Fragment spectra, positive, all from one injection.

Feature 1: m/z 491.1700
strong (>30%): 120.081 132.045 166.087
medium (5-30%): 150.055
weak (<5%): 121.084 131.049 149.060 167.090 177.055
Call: By mass alone: 120.081 C8H10N+. Commonly read as 120.081 (phenylalanine immonium), though other structures fit. No formula scored well. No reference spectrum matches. RT 48 s.

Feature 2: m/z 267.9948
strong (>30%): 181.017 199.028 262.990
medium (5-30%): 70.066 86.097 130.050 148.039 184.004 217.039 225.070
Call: Reads as metal adduct ion. RT 75 s.

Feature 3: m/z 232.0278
strong (>30%): 110.060 [C6H8NO+] 152.071 [C8H10NO2+ (piece *Oc1ccc(NC(C)=O)cc1)] 232.028 [C8H10NO5S+ (precursor)]
medium (5-30%): 134.060 [C8H8NO+ (piece *c1ccc(NC(C)=O)cc1)] 151.063 154.086
weak (<5%): 85.029 130.050 153.074 172.097
Call: [M+H]+ of C8H9NO5S, probably Paracetamol sulfate, CC(=O)Nc1ccc(OS(=O)(=O)O)cc1. RT 71 s.
Chance of each structure for C8H9NO5S [M+H]+: Paracetamol sulfate, CC(=O)Nc1ccc(OS(=O)(=O)O)cc1, p=0.89; something else, p=0.11

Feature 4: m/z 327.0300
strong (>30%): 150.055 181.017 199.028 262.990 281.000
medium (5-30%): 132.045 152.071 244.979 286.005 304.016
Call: By mass alone: 152.071 C8H10NO2+. Candidate ion formulas, none certain: C14H13Cl2N2O3+ (83% of fragment height). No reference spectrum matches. RT 74 s.

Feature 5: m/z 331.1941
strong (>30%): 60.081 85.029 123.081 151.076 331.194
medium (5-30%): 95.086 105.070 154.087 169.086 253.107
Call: Likely the lipid CAR 9:2;O2 (C16H27NO6, [M+H]+). The selected precursor is its M+1 isotope peak. RT 119 s.

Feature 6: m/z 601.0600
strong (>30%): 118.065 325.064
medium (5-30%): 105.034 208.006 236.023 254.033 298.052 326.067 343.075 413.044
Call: By mass alone: 118.065 C8H8N+. No formula scored well. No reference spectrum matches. RT 79 s.

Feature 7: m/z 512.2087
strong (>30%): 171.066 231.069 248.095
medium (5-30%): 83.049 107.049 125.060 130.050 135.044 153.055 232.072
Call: By mass alone: 153.055 C8H9O3+, 130.050 C5H8NO3+, 125.060 C7H9O2+, 107.049 C7H7O+, 83.049 C5H7O+. No formula scored well. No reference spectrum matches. RT 87 s.

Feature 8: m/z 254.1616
strong (>30%): 130.050 195.113 [C10H15N2O2+ (loss of CH5N3)] 254.162 [C11H20N5O2+ (precursor)]
medium (5-30%): 84.045 [C4H6NO+] 105.034 [C7H5O+] 109.029 [C6H5O2+] 148.112 175.123 194.129 [C10H16N3O+ (loss of CH4N2O)] 209.096
Call: Ion formula probably C11H20N5O2+. The call may need more than this one scan. RT 40 s.
Chance of each structure for C11H19N5O2 [M+H]+: Verpacamide A, NC(N)=NCCCC1NC(=O)C2CCCN2C1=O, p=0.25; something else, p=0.75

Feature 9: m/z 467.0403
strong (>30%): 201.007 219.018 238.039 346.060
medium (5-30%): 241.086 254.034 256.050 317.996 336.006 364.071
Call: No formula scored well. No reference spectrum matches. RT 45 s.

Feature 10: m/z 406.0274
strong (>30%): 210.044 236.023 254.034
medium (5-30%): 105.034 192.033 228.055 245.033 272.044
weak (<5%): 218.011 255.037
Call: Candidate ion formulas, none certain: C14H16NO9S2+ (90% of fragment height). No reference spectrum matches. RT 73 s.

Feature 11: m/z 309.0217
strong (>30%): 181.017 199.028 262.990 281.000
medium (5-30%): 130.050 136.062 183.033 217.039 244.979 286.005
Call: Reads as calcium adduct ion (CaC11H13N2O4S+). RT 72 s.

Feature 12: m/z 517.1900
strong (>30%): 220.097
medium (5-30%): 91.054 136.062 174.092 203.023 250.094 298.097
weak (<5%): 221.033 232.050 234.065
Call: By mass alone: 136.062 C5H6N5+, 91.054 C7H7+. Commonly read as 136.062 (protonated adenine), though other structures fit. No formula scored well. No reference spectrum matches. RT 55 s.

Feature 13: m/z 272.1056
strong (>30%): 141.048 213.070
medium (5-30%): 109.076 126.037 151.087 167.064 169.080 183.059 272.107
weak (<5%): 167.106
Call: Candidate ion formulas, none certain: C11H18N3O3S+ (94% of fragment height). Top candidate: [M+H]+ of C11H17N3O3S. Assuming C11H18N3O3S+: assigned ions: 213.070 C9H13N2O2S+, 183.059 C8H11N2OS+, 169.080 C8H13N2S+, 167.064 C8H11N2S+, 151.087 C8H11N2O+, 141.048 C6H9N2S+, 126.037 C6H8NS+, 109.076 C6H9N2+. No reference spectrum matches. RT 86 s.

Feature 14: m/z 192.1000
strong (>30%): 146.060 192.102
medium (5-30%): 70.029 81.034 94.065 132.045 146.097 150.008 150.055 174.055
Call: By mass alone: 94.065 C6H8N+, 81.034 C5H5O+, 70.029 C3H4NO+. No formula scored well. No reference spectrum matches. RT 33 s.

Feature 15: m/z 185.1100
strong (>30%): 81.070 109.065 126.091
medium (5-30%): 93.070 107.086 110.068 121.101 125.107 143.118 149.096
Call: By mass alone: 125.107 C7H13N2+, 121.101 C9H13+, 107.086 C8H11+, 93.070 C7H9+, 81.070 C6H9+. No formula scored well. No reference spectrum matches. RT 116 s.

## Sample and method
Sample origin: Homo sapiens
MS platform: Q Exactive
Material: urine
Extract: methanol
Method: C18 positive ESI, Q Exactive
Clinical group: healthy
Project: Amerindians UrbanizationGradient
MassIVE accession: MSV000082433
